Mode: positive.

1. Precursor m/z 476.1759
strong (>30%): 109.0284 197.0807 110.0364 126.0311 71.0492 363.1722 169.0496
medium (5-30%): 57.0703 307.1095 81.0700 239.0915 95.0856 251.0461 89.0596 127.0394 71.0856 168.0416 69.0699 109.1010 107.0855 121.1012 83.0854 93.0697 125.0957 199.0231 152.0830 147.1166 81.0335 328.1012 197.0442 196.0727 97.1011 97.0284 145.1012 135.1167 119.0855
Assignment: Best ion formula, uncertain: C20H30NO12+. Elutes at 8.3 min.
Possible structures for C20H26O12 [M+NH4]+ (probability): CC(=O)OCC1OC(OC2=C(C)OC(C)C2=O)C(OC(C)=O)C(OC(C)=O)C1OC(C)=O (10%); CC(=O)OCC1OC(OC2C=CC(=O)OC2C)C(OC(C)=O)C(OC(C)=O)C1OC(C)=O (4%); COC(=O)C=CC=COC1OC(COC(C)=O)C(OC(C)=O)C(OC(C)=O)C1OC(C)=O (3%); something else (83%)
Annotated peaks: 239.0915: C12H15O5+; 199.0231: C8H7O6+; 197.0807: C10H13O4+; 197.0442: C9H9O5+; 196.0727: C10H12O4+•; 169.0496: C8H9O4+; 168.0416: C8H8O4+•; 152.0830: C9H12O2+•; 147.1166: C11H15+; 145.1012: C11H13+; 135.1167: C10H15+; 127.0394: C6H7O3+; 126.0311: C6H6O3+•; 125.0957: C8H13O+; 121.1012: C9H13+; 119.0855: C9H11+; 110.0364: C6H6O2+•; 109.1010: C8H13+; 109.0284: C6H5O2+; 107.0855: C8H11+; 97.1011: C7H13+; 97.0284: C5H5O2+; 95.0856: C7H11+; 93.0697: C7H9+; 89.0596: C4H9O2+; 83.0854: C6H11+; 81.0700: C6H9+; 81.0335: C5H5O+; 71.0856: C5H11+; 71.0492: C4H7O+; 69.0699: C5H9+; 57.0703: C4H9+

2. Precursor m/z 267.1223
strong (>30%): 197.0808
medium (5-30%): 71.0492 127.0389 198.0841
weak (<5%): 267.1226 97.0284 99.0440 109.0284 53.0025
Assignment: C14H19O5+; most likely C14H18O5 as [M+H]+. No structure assigned. Elutes at 8.3 min.
Annotated peaks: 267.1226: C14H19O5+ (precursor); 197.0808: C10H13O4+ (C4H6O lost); 127.0389: C6H7O3+; 71.0492: C4H7O+

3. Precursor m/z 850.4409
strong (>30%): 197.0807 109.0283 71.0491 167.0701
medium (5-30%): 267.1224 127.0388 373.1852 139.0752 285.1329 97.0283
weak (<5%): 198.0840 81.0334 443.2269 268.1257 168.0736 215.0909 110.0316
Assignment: C40H68NO18+; most likely C40H64O18 as [M+NH4]+. No structure assigned. Likely class: Organooxygen compounds. This ion alone may not settle the call. Elutes at 8.4 min.
Annotated peaks: 373.1852: C18H29O8+; 285.1329: C14H21O6+; 267.1224: C14H19O5+; 197.0807: C10H13O4+; 167.0701: C9H11O3+; 139.0752: C8H11O2+; 127.0388: C6H7O3+; 109.0283: C6H5O2+; 97.0283: C5H5O2+; 71.0491: C4H7O+

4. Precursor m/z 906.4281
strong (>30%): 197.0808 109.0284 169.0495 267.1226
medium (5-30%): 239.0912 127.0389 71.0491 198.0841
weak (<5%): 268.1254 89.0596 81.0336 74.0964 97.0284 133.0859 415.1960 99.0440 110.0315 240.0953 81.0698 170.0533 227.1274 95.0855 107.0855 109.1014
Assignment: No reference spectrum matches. Formula: undetermined. Fragments with one fitting formula: 169.0495 C8H9O4+, 127.0389 C6H7O3+, 109.0284 C6H5O2+, 71.0491 C4H7O+. Elutes at 8.3 min.

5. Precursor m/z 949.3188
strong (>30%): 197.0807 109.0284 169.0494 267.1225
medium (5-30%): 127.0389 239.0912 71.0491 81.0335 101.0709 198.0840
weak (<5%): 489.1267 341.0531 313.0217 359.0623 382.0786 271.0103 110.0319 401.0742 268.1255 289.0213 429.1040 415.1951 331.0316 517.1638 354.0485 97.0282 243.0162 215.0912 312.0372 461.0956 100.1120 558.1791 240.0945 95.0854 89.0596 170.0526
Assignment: Best ion formula, uncertain: C41H57O25+. Elutes at 8.3 min.
Annotated peaks: 267.1225: C14H19O5+; 239.0912: C12H15O5+; 197.0807: C10H13O4+; 169.0494: C8H9O4+; 127.0389: C6H7O3+; 109.0284: C6H5O2+; 81.0335: C5H5O+; 71.0491: C4H7O+

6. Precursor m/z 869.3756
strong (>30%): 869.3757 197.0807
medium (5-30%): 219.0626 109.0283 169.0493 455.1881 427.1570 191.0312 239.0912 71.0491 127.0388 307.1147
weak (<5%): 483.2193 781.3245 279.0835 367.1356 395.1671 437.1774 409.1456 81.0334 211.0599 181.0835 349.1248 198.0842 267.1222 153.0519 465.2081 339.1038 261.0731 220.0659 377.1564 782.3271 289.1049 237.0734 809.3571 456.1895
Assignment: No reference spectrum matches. Formula: undetermined. Fragments with one fitting formula: 169.0493 C8H9O4+, 127.0388 C6H7O3+, 109.0283 C6H5O2+, 81.0334 C5H5O+, 71.0491 C4H7O+. Elutes at 8.3 min.

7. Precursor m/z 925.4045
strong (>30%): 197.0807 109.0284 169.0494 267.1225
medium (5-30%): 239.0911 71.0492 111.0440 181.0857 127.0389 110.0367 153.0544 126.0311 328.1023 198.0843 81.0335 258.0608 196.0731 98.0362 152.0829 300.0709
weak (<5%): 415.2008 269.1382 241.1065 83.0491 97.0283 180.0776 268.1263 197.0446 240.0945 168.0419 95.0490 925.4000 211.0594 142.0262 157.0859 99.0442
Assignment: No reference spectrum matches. Formula: undetermined. Fragments with one fitting formula: 169.0494 C8H9O4+, 153.0544 C8H9O3+, 127.0389 C6H7O3+, 111.0440 C6H7O2+, 109.0284 C6H5O2+, 81.0335 C5H5O+, 71.0492 C4H7O+. Elutes at 8.3 min.

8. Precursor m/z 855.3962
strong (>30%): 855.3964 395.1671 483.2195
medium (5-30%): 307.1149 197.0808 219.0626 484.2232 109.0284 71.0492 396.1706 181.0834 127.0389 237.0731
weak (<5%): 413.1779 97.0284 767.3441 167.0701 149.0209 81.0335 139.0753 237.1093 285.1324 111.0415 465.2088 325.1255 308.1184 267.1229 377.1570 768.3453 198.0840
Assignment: C40H64NaO18+; most likely C40H64O18 as [M+Na]+. No structure assigned. Likely class: Organooxygen compounds. Elutes at 8.4 min.
Possible structures for C40H64O18 [M+Na]+ (probability): CC(C)C(=O)OCC1OC(COC(=O)C(C)C)(OC2OC(CO)C(OC(=O)C(C)C)C(OC(=O)C(C)C)C2OC(=O)C(C)C)C(OC(=O)C(C)C)C1OC(=O)C(C)C (22%); CC(C)C(=O)OCC1OC(OC2(COC(=O)C(C)C)OC(COC(=O)C(C)C)C(OC(=O)C(C)C)C2OC(=O)C(C)C)C(OC(=O)C(C)C)C(O)C1OC(=O)C(C)C (15%); CC(C)C(=O)OCC1OC(OC2(COC(=O)C(C)C)OC(CO)C(OC(=O)C(C)C)C2OC(=O)C(C)C)C(OC(=O)C(C)C)C(OC(=O)C(C)C)C1OC(=O)C(C)C (in silico) (5%); something else (58%)
Annotated peaks: 855.3964: C40H64NaO18+ (precursor); 767.3441: C36H56NaO16+ (C4H8O2 lost); 483.2195: C22H36NaO10+; 413.1779: C18H30NaO9+; 395.1671: C18H28NaO8+; 307.1149: C14H20NaO6+; 237.0731: C10H14NaO5+; 219.0626: C10H12NaO4+; 197.0808: C10H13O4+; 181.0834: C8H14NaO3+; 167.0701: C9H11O3+; 127.0389: C6H7O3+; 109.0284: C6H5O2+; 97.0284: C5H5O2+; 71.0492: C4H7O+

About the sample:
Source given for the study: built environment
MS platform: Q Exactive
Preparation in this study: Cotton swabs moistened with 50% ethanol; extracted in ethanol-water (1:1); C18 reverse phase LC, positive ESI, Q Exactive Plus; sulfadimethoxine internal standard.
Method: C18 positive ESI Q Exactive Plus
Material: metal surface swab
Extract: 50% ethanol
Surface location: flag
Setting: office building
Data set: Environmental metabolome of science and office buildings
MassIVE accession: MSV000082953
